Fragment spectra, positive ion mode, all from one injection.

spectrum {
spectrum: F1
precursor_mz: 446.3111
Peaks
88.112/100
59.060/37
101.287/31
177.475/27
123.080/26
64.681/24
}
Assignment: Best ion formula, uncertain: C23H44NO7+. This scan alone may not settle the call. Estimated probability 0.72. The spectrum may be mixed. Retention 28.9 min. CE 30.
Assigned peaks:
88.112 = C5H14N+
123.080 = C8H11O+

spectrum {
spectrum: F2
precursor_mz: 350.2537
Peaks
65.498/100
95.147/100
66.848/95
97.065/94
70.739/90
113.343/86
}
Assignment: Best ion formula, uncertain: C17H36NO6+. This scan alone may not settle the call. Much of the strong signal is not assigned to this ion. The spectrum may be mixed. Retention 28.9 min. CE 30.

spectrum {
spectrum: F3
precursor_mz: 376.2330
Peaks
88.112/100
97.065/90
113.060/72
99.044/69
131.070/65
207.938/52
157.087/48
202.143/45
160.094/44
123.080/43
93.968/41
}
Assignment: Best ion formula, uncertain: C18H34NO7+. This scan alone may not settle the call. Estimated probability 0.88. Retention 29.0 min. CE 30.
Assigned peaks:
88.112 = C5H14N+
97.065 = C6H9O+
99.044 = C5H7O2+
113.060 = C6H9O2+
123.080 = C8H11O+
131.070 = C6H11O3+
202.143 = C10H20NO3+

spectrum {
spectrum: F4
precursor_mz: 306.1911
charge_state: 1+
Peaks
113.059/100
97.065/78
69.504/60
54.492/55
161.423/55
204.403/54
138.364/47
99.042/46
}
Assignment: Best ion formula, uncertain: C14H28NO6+. This scan alone may not settle the call. Much of the strong signal is not assigned to this ion. Retention 29.0 min. CE 30.

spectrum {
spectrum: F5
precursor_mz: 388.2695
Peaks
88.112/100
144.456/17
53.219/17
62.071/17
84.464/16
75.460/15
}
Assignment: Best ion formula, uncertain: C20H38NO6+. This scan alone may not settle the call. Estimated probability 0.77. The spectrum may be mixed. Retention 29.0 min. CE 30.
Assigned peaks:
88.112 = C5H14N+

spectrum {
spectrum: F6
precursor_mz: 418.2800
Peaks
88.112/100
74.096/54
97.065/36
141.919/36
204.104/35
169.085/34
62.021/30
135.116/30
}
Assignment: Ion formula C21H40NO7+; adduct and structure open. This scan alone may not settle the call. Estimated probability 0.91. The spectrum may be mixed. Retention 29.0 min. CE 30.
Assigned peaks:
74.096 = C4H12N+
88.112 = C5H14N+
97.065 = C6H9O+
135.116 = C10H15+
169.085 = C9H13O3+

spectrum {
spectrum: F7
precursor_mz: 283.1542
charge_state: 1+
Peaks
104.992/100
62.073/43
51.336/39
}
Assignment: Best ion formula, uncertain: C15H23O5+. Another ion of the same compound would help confirm this. Much of the strong signal is not assigned to this ion. The spectrum may be mixed. Retention 29.0 min. CE 30.

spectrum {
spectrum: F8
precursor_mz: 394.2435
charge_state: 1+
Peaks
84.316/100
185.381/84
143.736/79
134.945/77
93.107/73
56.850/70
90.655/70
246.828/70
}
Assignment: Best ion formula, uncertain: C18H36NO8+. Another ion of the same compound would help confirm this. Much of the strong signal is not assigned to this ion. Retention 29.0 min. CE 30.

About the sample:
Sample origin: Caenorhabditis elegans
Acquired on: Thermo Orbitrap ID-X Tribrid
Sample metadata: time: day 1 adult; method: positive mode lipidomics, C18; material: whole worms (day 1 adults); genotype: osm-8(dr170) ptr-23(dr180) double mutant; medium: NGM plates with OP50, 51 mM NaCl; chromatography: Reversed phase; Thermo Accucore Vanquish C18+ UHPLC (100 x 2.1mm, 1.5um)
Study: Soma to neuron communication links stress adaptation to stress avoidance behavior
